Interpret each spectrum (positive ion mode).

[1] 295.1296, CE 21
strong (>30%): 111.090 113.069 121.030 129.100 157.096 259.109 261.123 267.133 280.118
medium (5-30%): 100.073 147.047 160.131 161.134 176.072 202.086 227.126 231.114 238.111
Neutral losses: CH2O2 + H2O to 231.114. Small ions: 157.096 C7H13N2O2+, 113.069 C5H9N2O+, 111.090 C6H11N2+. Tentative formulas, best first: C11H23N2O5S+, score 0.19. Elutes at 12.3 min.

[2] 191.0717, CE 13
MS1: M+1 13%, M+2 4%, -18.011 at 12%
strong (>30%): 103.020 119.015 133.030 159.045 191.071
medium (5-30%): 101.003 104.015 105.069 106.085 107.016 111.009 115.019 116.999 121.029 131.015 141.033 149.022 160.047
Neutral losses: CH4O to 159.045. Elutes at 12.4 min.

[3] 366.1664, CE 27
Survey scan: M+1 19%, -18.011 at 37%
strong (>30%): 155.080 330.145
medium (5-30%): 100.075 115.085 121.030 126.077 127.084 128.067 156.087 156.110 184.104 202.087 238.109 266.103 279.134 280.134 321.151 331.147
Neutral losses: 2 H2O to 330.145. Small ions: 155.080 C7H11N2O2+, 115.085 C5H11N2O+, 100.075 C5H10NO+. Elutes at 12.6 min.

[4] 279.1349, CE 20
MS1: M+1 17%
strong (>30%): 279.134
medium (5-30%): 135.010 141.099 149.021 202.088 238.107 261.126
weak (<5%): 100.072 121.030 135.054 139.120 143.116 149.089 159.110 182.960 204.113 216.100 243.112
Small ions: 143.116 C7H15N2O+. Elutes at 12.3 min.

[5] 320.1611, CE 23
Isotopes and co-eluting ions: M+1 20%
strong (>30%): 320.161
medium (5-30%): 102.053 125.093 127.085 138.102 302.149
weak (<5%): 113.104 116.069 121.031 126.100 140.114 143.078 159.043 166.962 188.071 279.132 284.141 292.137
Neutral losses: H2O to 302.149, 2 H2O to 284.141. Small ions: 127.085 C6H11N2O+. Elutes at 12.5 min.

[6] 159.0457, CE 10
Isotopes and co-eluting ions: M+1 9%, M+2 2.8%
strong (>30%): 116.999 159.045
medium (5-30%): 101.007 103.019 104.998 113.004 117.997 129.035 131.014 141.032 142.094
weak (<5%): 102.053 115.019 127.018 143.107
Neutral losses: C2H4 to 131.014, CH2O to 129.035, C3H6 to 116.999, C2H6O to 113.004. Elutes at 12.6 min.

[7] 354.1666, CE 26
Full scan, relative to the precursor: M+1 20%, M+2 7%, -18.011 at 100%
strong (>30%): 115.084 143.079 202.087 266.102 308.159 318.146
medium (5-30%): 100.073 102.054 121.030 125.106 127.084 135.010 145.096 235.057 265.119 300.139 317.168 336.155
Neutral losses: H2O to 336.155, 2 H2O to 318.146. Small ions: 145.096 C6H13N2O2+, 125.106 C7H13N2+, 102.054 C4H8NO2+. Elutes at 12.5 min.

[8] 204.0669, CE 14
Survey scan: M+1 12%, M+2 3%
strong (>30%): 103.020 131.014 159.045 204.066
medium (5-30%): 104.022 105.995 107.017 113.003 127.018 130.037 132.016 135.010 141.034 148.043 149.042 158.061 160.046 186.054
Neutral losses: CH3NO to 159.045, CH2O2 to 158.061. Elutes at 12.4 min.

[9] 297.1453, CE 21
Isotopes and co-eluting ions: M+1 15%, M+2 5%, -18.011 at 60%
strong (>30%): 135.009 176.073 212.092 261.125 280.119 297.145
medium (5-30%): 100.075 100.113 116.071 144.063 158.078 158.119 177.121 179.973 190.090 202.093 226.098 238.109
Neutral losses: NH3 to 280.119. Elutes at 12.5 min.

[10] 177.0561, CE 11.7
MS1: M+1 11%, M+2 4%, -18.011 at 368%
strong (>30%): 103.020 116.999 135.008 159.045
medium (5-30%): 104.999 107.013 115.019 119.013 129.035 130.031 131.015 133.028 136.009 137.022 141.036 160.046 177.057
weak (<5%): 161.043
Reads as aluminium adduct ion (AlC5H12NO4+). Estimated probability 0.73. Elutes at 12.6 min.

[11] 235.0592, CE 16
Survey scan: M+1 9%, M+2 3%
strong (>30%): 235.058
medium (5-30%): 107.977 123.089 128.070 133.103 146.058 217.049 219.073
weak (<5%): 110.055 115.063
Neutral losses: H2O to 217.049. Small ions: 128.070 C6H10NO2+. Elutes at 12.6 min.

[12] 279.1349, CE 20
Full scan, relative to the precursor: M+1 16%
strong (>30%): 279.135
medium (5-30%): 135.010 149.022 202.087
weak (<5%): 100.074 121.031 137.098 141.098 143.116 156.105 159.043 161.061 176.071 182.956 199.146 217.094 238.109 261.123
Neutral losses: H2O to 261.123. Elutes at 12.5 min.

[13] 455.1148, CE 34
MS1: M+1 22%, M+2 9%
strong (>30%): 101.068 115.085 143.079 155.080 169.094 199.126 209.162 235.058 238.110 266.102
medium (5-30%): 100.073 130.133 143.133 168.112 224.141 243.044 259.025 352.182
Small ions: 155.080 C7H11N2O2+. Elutes at 12.4 min.

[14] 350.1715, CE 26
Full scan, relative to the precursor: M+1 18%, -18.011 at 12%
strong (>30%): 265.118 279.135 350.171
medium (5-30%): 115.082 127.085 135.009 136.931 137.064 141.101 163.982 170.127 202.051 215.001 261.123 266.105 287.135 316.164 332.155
Small ions: 170.127 C8H16N3O+, 141.101 C7H13N2O+, 127.085 C6H11N2O+. Elutes at 12.5 min.

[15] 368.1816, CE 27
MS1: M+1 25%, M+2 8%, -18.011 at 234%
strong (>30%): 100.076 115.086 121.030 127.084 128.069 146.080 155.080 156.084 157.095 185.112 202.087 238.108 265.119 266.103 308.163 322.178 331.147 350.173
Small ions: 157.095 C7H13N2O2+, 155.080 C7H11N2O2+, 146.080 C6H12NO3+, 115.086 C5H11N2O+. Elutes at 12.3 min.

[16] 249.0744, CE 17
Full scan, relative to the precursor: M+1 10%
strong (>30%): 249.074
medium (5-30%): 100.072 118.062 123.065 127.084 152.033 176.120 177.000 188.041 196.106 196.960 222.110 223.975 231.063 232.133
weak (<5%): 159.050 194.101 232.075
Neutral losses: H2O to 231.063. Small ions: 123.065 C5H7N4+. Elutes at 12.4 min.

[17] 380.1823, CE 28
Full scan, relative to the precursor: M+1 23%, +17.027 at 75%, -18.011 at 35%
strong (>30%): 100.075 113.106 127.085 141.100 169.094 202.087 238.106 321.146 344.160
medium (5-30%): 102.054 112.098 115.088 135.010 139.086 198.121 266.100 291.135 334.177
Neutral losses: 2 H2O to 344.160, CH2O2 to 334.177. Small ions: 141.100 C7H13N2O+, 127.085 C6H11N2O+, 113.106 C6H13N2+, 102.054 C4H8NO2+, 100.075 C5H10NO+. Elutes at 12.4 min.

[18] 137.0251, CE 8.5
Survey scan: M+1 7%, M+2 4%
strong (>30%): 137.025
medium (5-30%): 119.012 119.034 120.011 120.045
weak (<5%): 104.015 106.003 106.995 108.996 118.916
Best ion formula, uncertain: C4H9O3S+. A better scan would help confirm this. Elutes at 12.4 min.

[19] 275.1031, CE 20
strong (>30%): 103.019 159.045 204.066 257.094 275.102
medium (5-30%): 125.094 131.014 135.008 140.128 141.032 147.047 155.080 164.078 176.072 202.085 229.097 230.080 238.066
Neutral losses: CH2O2 to 229.097. Small ions: 155.080 C7H11N2O2+. Elutes at 12.3 min.

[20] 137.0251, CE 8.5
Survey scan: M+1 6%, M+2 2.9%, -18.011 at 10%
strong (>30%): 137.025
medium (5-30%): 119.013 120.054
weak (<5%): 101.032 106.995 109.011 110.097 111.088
Best ion formula, uncertain: C4H9O3S+. A better scan would help confirm this. Elutes at 12.6 min.

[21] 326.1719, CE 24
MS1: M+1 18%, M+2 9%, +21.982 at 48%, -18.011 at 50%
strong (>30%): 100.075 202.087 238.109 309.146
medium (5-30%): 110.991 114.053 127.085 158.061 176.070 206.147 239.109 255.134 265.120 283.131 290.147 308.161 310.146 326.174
Neutral losses: NH3 to 309.146, H2O to 308.161. Small ions: 127.085 C6H11N2O+, 100.075 C5H10NO+. Elutes at 12.5 min.

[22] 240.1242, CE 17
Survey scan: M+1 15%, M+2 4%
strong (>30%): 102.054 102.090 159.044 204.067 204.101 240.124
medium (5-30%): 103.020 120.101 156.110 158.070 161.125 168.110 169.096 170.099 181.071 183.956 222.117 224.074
Small ions: 158.070 C9H8N3+, 120.101 C5H14NO2+, 102.090 C5H12NO+. Elutes at 12.4 min.

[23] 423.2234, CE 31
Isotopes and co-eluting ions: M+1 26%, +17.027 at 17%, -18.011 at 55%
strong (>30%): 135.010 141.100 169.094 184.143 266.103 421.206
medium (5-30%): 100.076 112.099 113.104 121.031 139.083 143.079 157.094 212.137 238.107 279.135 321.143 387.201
Neutral losses: 2 H2O to 387.201. Elutes at 12.3 min.

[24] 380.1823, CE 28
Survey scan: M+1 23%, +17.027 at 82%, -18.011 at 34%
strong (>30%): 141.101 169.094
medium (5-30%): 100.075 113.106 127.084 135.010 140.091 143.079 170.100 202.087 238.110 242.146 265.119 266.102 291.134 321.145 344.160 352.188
Neutral losses: 2 H2O to 344.160. Small ions: 141.101 C7H13N2O+, 113.106 C6H13N2+. Elutes at 12.5 min.

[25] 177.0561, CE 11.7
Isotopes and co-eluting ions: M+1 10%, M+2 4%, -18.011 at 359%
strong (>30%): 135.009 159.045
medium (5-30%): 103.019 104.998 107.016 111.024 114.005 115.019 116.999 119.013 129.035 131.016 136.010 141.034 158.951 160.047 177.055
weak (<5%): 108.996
Reads as aluminium adduct ion (AlC5H12NO4+). Estimated probability 0.73. Elutes at 12.4 min.

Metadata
Organism or sample type: Homo sapiens
Instrument: Agilent 6550 QTOF
Method: HILIC positive mode
Material: follicular fluid
Sample: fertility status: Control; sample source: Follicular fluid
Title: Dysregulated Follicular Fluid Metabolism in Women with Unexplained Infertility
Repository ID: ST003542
